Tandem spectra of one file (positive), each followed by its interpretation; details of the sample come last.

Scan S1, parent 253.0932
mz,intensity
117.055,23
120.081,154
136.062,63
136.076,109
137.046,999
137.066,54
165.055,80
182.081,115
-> [M+H]+ of C10H12N4O4, probably Deoxyinosine, O=c1[nH]cnc2c1ncn2C1CC(O)C(CO)O1. Class: Purine nucleosides. RT 62 s.
Annotated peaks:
m/z 182.081 C9H12NO3+
m/z 137.046 C5H5N4O+
m/z 136.076 C8H10NO+
m/z 120.081 C8H10N+
Candidates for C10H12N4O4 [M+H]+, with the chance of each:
0.74 Deoxyinosine, O=c1[nH]cnc2c1ncn2C1CC(O)C(CO)O1
0.26 not listed

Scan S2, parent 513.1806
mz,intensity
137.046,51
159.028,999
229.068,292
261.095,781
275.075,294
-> Small ions: 137.046 C5H5N4O+. Ranked ion formulas (unconfirmed): C25H29N4O6S+ (100% of fragment height). RT 60 s.

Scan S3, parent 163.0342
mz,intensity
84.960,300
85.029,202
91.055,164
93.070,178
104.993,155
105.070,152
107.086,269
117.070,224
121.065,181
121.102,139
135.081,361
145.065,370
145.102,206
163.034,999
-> Small ions: 85.029 C4H5O2+. RT 109 s.

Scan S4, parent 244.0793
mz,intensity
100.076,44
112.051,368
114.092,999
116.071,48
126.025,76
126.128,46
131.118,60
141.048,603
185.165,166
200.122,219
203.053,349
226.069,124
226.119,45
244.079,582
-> Tentative composition C8H15NNaO6+. This ion alone may not settle the call. RT 42 s.
Annotated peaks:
m/z 244.079 precursor
m/z 226.069 C8H13NNaO5+
m/z 203.053 C6H12NaO6+
m/z 116.071 C5H10NO2+
m/z 114.092 C6H12NO+
m/z 100.076 C5H10NO+

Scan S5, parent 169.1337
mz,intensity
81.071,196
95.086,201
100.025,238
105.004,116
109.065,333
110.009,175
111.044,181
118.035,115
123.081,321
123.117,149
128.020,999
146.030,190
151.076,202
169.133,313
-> Tentative composition C9H17N2O+. RT 31 s.

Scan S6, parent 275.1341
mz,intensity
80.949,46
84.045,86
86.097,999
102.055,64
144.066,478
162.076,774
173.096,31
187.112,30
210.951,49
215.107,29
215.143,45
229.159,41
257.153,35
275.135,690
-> Small ions: 144.066 C6H10NO3+, 102.055 C4H8NO2+, 86.097 C5H12N+, 84.045 C4H6NO+. RT 163 s.

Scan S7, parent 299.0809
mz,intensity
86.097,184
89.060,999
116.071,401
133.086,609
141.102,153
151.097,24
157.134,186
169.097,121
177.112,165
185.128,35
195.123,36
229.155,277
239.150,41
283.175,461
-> [M+H]+ of C11H14N4O4S, probably 5'-Methylthioinosine, CSCC1OC(n2cnc3c(=O)[nH]cnc32)C(O)C1O. Class: 5'-deoxyribonucleosides. This scan alone may not settle the call. RT 169 s.
Annotated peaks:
m/z 169.097 C8H13N2O2+
m/z 141.102 C7H13N2O+
m/z 116.071 C5H10NO2+
m/z 89.060 C4H9O2+
m/z 86.097 C5H12N+
Candidates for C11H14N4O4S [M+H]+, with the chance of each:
0.71 5'-Methylthioinosine, CSCC1OC(n2cnc3c(=O)[nH]cnc32)C(O)C1O
0.29 not listed

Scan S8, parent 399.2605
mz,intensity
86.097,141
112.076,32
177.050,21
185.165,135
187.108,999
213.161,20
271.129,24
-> C19H35N4O5+; most likely C19H34N4O5 as [M+H]+. No structure assigned. Class: Polypeptides. RT 168 s.
Annotated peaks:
m/z 187.108 C8H15N2O3+
m/z 185.165 C10H21N2O+
m/z 86.097 C5H12N+
Candidates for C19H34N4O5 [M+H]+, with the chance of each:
0.07 CCC(C)C(NC(=O)C(N)C(C)C)C(=O)N1CCCC1C(=O)NC(C)C(=O)O (in silico)
0.05 CC(C)CC(N)C(=O)NC(C(=O)N1CCCC1C(=O)NC(C)C(=O)O)C(C)C (in silico)
0.03 CCC(C)C(N)C(=O)NC(C(=O)N1CCCC1C(=O)NC(C)C(=O)O)C(C)C (in silico)
0.03 CC(C)CC(NC(=O)C(N)C(C)C)C(=O)N1CCCC1C(=O)NC(C)C(=O)O (in silico)
0.82 not listed

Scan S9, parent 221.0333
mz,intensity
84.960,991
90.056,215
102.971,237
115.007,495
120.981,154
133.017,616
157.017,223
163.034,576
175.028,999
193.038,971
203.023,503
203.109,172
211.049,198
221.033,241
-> Likely calcium adduct ion: CaC6H13O6+. RT 102 s.

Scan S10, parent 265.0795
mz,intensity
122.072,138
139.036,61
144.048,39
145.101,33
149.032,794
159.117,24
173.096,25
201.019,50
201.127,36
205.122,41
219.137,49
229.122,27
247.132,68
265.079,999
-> Tentatively Thymidine, Cc1cn(C2CC(O)C(CO)O2)c(=O)[nH]c1=O or a related isomer (C10H14N2O5, [M+Na]+). Class: Pyrimidine nucleosides. RT 92 s.
Annotated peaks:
m/z 265.079 precursor
m/z 149.032 C5H6N2NaO2+
m/z 139.036 C5H8NaO3+
Candidates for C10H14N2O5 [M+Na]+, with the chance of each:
0.47 Thymidine, Cc1cn(C2CC(O)C(CO)O2)c(=O)[nH]c1=O
0.53 not listed

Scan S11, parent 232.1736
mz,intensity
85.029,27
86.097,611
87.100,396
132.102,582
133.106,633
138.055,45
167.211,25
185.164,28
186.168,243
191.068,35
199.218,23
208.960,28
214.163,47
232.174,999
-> The ion is C11H23N2O3+. What was isolated is the M+1 isotope of that ion. RT 155 s.

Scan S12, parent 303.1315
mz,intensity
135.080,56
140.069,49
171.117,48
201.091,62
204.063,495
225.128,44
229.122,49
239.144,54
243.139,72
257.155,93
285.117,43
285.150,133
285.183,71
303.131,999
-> Tentative composition C14H20N2NaO4+. RT 119 s.
Annotated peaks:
m/z 303.131 precursor
m/z 204.063 C9H11NNaO3+
m/z 201.091 C13H13O2+
m/z 171.117 C13H15+
m/z 140.069 C5H11NNaO2+
m/z 135.080 C9H11O+

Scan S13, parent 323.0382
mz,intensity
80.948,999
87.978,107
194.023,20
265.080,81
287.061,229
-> Likely inorganic or metal-containing ion. RT 80 s.

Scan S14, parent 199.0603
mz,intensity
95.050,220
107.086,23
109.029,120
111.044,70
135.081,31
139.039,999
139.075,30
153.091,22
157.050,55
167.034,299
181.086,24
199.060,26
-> C9H11O5+; most likely C9H10O5 as [M+H]+. No structure assigned. RT 112 s.
Annotated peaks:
m/z 199.060 precursor
m/z 167.034 C8H7O4+
m/z 157.050 C7H9O4+
m/z 139.039 C7H7O3+
m/z 111.044 C6H7O2+
m/z 109.029 C6H5O2+
m/z 95.050 C6H7O+

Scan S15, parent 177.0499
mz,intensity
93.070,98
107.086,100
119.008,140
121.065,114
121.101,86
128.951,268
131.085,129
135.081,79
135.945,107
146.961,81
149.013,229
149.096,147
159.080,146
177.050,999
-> No confident match or formula. RT 167 s.

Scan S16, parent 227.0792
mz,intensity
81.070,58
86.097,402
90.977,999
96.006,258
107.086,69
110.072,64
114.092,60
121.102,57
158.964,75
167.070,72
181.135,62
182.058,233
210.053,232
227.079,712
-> The ion is C11H12N2NaO2+. This ion alone may not settle the call. RT 150 s.

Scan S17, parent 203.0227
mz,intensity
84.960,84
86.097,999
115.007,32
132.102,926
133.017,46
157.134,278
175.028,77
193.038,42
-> Likely calcium adduct ion: CaC6H11O5+. RT 96 s.

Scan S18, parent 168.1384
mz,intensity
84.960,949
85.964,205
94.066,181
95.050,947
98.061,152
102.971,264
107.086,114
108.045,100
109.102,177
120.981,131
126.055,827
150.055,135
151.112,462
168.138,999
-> The ion is C10H18NO+. RT 157 s.

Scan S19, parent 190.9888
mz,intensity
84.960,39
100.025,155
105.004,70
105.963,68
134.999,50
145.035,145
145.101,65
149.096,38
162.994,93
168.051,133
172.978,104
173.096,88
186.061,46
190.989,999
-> Losses from the precursor: H2O to 172.978, CO to 162.994. RT 34 s.

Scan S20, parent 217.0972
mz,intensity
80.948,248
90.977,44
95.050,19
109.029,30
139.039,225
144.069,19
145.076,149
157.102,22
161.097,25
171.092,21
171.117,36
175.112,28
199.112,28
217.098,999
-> C12H13N2O2+; most likely C12H12N2O2 as [M+H]+. No structure assigned. RT 122 s.

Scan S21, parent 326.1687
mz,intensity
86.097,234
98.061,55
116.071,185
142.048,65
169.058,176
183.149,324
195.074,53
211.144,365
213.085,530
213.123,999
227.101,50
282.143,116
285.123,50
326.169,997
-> C13H25N3NaO5+; most likely C13H25N3O5 as [M+Na]+. No structure assigned. This ion alone may not settle the call. RT 150 s.
Annotated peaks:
m/z 326.169 precursor
m/z 282.143 C11H21N3NaO4+
m/z 227.101 C8H16N2NaO4+
m/z 213.123 C10H17N2O3+
m/z 213.085 C7H14N2NaO4+
m/z 211.144 C11H19N2O2+
m/z 195.074 C7H12N2NaO3+
m/z 183.149 C10H19N2O+
m/z 169.058 C5H10N2NaO3+
m/z 142.048 C4H9NNaO3+
m/z 116.071 C5H10NO2+
m/z 98.061 C5H8NO+
m/z 86.097 C5H12N+

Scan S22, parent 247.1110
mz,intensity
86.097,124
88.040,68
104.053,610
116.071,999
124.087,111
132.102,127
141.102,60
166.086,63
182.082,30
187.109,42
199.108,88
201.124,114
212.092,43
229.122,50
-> Tentatively Methionylproline, CSCCC(N)C(=O)N1CCCC1C(=O)O or a related isomer (C10H18N2O3S, [M+H]+). Class: Carboxylic acids and derivatives. RT 116 s.
Annotated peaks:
m/z 201.124 C9H17N2O3+
m/z 199.108 C9H15N2O3+
m/z 166.086 C9H12NO2+
m/z 141.102 C7H13N2O+
m/z 132.102 C6H14NO2+
m/z 116.071 C5H10NO2+
m/z 104.053 C4H10NS+
m/z 88.040 C3H6NO2+
m/z 86.097 C5H12N+
Candidates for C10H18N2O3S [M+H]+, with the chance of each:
0.70 Methionylproline, CSCCC(N)C(=O)N1CCCC1C(=O)O
0.30 not listed

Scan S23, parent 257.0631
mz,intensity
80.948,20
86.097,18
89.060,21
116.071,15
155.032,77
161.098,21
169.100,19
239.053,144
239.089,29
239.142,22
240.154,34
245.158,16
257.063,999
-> Losses from the precursor: H2O to 239.053. Small ions: 89.060 C4H9O2+. RT 143 s.

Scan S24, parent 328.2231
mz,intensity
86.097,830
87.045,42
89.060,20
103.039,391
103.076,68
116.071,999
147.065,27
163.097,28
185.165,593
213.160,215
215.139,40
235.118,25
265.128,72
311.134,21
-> Tentatively Ile-Val-Pro, CCC(C)C(N)C(=O)NC(C(=O)N1CCCC1C(=O)O)C(C)C or a related isomer (C16H29N3O4, [M+H]+). RT 177 s.
Annotated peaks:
m/z 213.160 C11H21N2O2+
m/z 185.165 C10H21N2O+
m/z 116.071 C5H10NO2+
m/z 103.076 C5H11O2+
m/z 103.039 C4H7O3+
m/z 87.045 C4H7O2+
m/z 86.097 C5H12N+

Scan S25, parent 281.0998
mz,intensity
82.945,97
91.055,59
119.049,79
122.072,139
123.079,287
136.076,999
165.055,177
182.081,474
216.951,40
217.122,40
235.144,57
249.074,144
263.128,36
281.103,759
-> Losses from the precursor: CH4O to 249.074. Ranked ion formulas (unconfirmed): C10H13N6O4+ (71% of fragment height). The first would be C10H12N6O4 as [M+H]+. If C10H13N6O4+: assigned ions: 249.074 C9H9N6O3+, 122.072 C6H8N3+. RT 111 s.

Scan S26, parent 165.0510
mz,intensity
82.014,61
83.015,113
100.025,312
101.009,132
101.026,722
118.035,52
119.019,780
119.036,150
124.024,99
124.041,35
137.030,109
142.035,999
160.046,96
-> Likely magnesium adduct ion: MgC6H9N2O2+. RT 33 s.

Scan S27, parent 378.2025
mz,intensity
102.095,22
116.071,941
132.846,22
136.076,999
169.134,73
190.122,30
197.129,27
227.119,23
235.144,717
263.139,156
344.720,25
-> Tentatively Tyr-Val-Pro, CC(C)C(NC(=O)C(N)Cc1ccc(O)cc1)C(=O)N1CCCC1C(=O)O or a related isomer (C19H27N3O5, [M+H]+). Class: Carboxylic acids and derivatives. RT 174 s.
Annotated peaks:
m/z 263.139 C14H19N2O3+
m/z 235.144 C13H19N2O2+
m/z 169.134 C9H17N2O+
m/z 136.076 C8H10NO+
m/z 116.071 C5H10NO2+
Candidates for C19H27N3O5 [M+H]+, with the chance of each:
0.27 Val-Tyr-Pro, CC(C)C(N)C(=O)NC(Cc1ccc(O)cc1)C(=O)N1CCCC1C(=O)O
0.20 Tyr-Val-Pro, CC(C)C(NC(=O)C(N)Cc1ccc(O)cc1)C(=O)N1CCCC1C(=O)O
0.53 not listed

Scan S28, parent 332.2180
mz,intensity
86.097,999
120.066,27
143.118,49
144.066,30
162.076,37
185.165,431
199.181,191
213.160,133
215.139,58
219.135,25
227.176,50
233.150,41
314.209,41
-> Tentatively Leu-Val-Thr, CC(C)CC(N)C(=O)NC(C(=O)NC(C(=O)O)C(C)O)C(C)C or a related isomer (C15H29N3O5, [M+H]+). Class: Polypeptides. RT 133 s.
Annotated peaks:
m/z 314.209 C15H28N3O4+
m/z 233.150 C10H21N2O4+
m/z 227.176 C12H23N2O2+
m/z 215.139 C10H19N2O3+
m/z 213.160 C11H21N2O2+
m/z 199.181 C11H23N2O+
m/z 185.165 C10H21N2O+
m/z 143.118 C7H15N2O+
m/z 86.097 C5H12N+
Candidates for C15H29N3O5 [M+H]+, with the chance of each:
0.09 Leu-Val-Thr, CC(C)CC(N)C(=O)NC(C(=O)NC(C(=O)O)C(C)O)C(C)C
0.05 Val-Leu-Thr, CC(C)CC(NC(=O)C(N)C(C)C)C(=O)NC(C(=O)O)C(C)O
0.04 Ile-Val-Thr, CCC(C)C(N)C(=O)NC(C(=O)NC(C(=O)O)C(C)O)C(C)C
0.82 not listed

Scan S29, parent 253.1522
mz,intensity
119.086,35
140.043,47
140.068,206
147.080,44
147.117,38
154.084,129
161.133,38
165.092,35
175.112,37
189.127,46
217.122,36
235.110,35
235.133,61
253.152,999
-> C11H22N2NaO3+; most likely C11H22N2O3 as [M+Na]+. No structure assigned. This scan alone may not settle the call. RT 121 s.
Annotated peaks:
m/z 253.152 precursor
m/z 165.092 C10H13O2+
m/z 154.084 C6H13NNaO2+
m/z 147.080 C10H11O+
m/z 140.068 C5H11NNaO2+
m/z 119.086 C9H11+

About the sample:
Source given for the study: environmental samples
Mass spectrometer: Q Exactive
Preparation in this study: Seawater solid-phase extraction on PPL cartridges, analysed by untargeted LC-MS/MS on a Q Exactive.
Extract: PPL solid-phase extraction
Material: coastal sea water DOM
Dataset: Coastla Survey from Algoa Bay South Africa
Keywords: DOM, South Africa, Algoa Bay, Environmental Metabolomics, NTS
